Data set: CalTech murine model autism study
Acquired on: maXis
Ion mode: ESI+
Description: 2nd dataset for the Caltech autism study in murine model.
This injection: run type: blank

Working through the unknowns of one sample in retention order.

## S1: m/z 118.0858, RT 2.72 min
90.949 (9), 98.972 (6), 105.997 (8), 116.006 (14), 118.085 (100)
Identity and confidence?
Best ion formula, uncertain: C5H12NO2+.

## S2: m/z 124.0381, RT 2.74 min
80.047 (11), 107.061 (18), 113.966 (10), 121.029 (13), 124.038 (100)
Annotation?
Mass differences fit CO2 to 80.047. Best ion formula, uncertain: C6H6NO2+. This scan alone may not settle the call.

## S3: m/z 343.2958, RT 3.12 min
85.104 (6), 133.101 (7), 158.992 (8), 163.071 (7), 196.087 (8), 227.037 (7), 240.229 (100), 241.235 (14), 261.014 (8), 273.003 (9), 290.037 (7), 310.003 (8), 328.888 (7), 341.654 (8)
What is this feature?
Best ion formula, uncertain: C19H39N2O3+. Much of the strong signal is not assigned to this ion.

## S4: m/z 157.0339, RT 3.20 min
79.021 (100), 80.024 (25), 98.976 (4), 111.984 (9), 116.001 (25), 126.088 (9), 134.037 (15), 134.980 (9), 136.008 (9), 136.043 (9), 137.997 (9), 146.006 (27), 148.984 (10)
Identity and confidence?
Ion formula C4H13O2S2+; adduct and structure open. This scan alone may not settle the call. Confidence 0.91.

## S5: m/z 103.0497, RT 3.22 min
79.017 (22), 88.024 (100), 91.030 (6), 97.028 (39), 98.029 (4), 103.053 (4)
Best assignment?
Best ion formula, uncertain: C3H7N2O2+. This scan alone may not settle the call. Much of the strong signal is not assigned to this ion.

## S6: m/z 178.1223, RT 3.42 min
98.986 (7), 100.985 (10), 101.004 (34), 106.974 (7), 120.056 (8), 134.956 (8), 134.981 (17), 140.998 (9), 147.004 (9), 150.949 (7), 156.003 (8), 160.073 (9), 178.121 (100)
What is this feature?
Best ion formula, uncertain: C11H16NO+. This scan alone may not settle the call.

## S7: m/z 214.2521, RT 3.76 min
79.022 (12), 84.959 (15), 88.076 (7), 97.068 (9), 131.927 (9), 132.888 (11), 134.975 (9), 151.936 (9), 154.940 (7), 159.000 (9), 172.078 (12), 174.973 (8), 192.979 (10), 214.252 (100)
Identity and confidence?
Best ion formula, uncertain: C14H32N+. This scan alone may not settle the call.

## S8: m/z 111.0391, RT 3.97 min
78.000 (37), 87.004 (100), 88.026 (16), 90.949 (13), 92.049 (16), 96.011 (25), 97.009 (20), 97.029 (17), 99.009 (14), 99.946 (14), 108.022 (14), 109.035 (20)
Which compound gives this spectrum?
No confident formula. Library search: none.

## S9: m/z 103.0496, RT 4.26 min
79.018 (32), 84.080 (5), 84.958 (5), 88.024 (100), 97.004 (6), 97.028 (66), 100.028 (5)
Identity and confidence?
Best ion formula, uncertain: C3H7N2O2+. This scan alone may not settle the call. Much of the strong signal is not assigned to this ion.

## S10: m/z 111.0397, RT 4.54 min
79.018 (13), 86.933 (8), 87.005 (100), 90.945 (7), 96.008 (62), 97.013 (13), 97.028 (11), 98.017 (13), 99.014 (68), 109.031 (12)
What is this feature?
No confident formula. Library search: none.

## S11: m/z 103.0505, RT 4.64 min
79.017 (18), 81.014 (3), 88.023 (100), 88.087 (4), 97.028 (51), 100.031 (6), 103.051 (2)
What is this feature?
Best ion formula, uncertain: C3H7N2O2+. Much of the strong signal is not assigned to this ion.

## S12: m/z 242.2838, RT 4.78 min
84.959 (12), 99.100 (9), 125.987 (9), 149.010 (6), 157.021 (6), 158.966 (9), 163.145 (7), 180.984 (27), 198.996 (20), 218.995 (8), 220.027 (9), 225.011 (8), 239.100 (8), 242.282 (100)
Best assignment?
Best ion formula, uncertain: C16H36N+.

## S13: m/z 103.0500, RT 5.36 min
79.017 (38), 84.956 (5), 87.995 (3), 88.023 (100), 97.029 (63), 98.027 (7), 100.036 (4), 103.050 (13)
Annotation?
Best ion formula, uncertain: C3H7N2O2+. This scan alone may not settle the call. Much of the strong signal is not assigned to this ion.

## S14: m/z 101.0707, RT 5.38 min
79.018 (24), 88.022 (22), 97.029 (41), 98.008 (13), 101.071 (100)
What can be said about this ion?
Best ion formula, uncertain: C4H9N2O+. This scan alone may not settle the call.

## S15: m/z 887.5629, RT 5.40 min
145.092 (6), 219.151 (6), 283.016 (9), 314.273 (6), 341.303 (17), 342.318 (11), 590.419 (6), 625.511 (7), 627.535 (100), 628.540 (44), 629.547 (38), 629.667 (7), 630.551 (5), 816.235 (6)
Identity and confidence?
Main product ions: 629.547 C41H73O4+, 627.535 C41H71O4+. Probably PI 38:4, C47H83O13P, as [M+H]+. Confidence 0.84.

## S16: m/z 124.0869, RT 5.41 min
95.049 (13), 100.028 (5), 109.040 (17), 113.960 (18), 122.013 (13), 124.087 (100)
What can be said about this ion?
Best ion formula, uncertain: C6H10N3+.

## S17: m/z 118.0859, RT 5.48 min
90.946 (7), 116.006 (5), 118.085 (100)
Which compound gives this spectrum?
Ion formula C5H12NO2+; adduct and structure open. This scan alone may not settle the call.

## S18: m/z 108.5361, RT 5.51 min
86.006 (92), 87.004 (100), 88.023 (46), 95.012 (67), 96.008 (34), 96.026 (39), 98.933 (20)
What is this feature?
No confident formula. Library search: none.

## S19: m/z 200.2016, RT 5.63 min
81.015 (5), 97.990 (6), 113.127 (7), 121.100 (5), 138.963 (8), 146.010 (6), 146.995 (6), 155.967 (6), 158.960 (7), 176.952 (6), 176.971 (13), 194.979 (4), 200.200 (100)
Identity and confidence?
Best ion formula, uncertain: C12H26NO+. This scan alone may not settle the call.

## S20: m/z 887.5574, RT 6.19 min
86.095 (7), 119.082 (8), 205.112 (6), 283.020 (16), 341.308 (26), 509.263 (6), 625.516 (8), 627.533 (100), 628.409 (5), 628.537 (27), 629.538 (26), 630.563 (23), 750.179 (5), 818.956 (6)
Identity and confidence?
Tentatively the lipid PI 38:4 (C47H83O13P, [M+H]+). This scan alone may not settle the call. Confidence 0.67.

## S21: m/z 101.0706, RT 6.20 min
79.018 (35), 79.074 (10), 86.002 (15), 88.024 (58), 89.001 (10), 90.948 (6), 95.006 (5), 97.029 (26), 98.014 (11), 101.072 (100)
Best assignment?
Ion C4H9N2O+, likely [M+H]+ of C4H8N2O; structure open. Much of the strong signal is not assigned to this ion.

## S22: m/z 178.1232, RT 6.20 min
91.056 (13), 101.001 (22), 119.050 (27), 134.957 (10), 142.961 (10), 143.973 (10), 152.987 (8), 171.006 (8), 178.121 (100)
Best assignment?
Mass differences fit C3H9N to 119.050. Best ion formula, uncertain: C11H16NO+.

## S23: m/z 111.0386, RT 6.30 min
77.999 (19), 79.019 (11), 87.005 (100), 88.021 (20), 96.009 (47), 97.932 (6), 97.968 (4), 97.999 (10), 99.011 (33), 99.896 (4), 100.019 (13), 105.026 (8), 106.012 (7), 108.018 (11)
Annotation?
No confident formula. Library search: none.

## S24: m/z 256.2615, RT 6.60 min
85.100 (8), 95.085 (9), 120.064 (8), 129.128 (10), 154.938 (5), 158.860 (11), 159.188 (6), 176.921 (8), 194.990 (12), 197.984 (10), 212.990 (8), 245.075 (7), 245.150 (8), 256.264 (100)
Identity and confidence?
Best ion formula, uncertain: C16H34NO+. This scan alone may not settle the call.

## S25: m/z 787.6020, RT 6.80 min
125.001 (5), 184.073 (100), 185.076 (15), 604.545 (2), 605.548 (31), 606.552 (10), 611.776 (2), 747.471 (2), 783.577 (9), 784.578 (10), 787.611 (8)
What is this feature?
Ion formula C44H85NO8P+; adduct and structure open. Class: Glycerophospholipids. What was isolated is the M+1 isotope of that ion. Confidence 0.94.

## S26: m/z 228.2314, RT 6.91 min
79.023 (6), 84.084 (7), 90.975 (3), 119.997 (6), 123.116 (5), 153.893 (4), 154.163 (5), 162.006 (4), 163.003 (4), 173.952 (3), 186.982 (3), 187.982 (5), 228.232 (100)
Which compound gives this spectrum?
Best ion formula, uncertain: C14H30NO+. This scan alone may not settle the call.

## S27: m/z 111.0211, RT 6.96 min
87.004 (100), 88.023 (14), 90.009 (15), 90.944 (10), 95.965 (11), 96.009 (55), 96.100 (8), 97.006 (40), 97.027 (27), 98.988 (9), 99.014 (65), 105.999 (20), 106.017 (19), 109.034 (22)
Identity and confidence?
Best ion formula, uncertain: C2H8O3P+. This scan alone may not settle the call. Much of the strong signal is not assigned to this ion.

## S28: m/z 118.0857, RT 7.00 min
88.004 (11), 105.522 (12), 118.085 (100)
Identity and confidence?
Ion formula C5H12NO2+; adduct and structure open. This scan alone may not settle the call.

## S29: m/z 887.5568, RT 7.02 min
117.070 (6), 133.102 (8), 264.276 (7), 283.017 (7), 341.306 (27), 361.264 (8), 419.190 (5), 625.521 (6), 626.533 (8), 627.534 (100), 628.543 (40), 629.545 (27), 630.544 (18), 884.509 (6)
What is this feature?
Tentatively the lipid PI 38:4 (C47H83O13P, [M+H]+). This scan alone may not settle the call. Confidence 0.54.
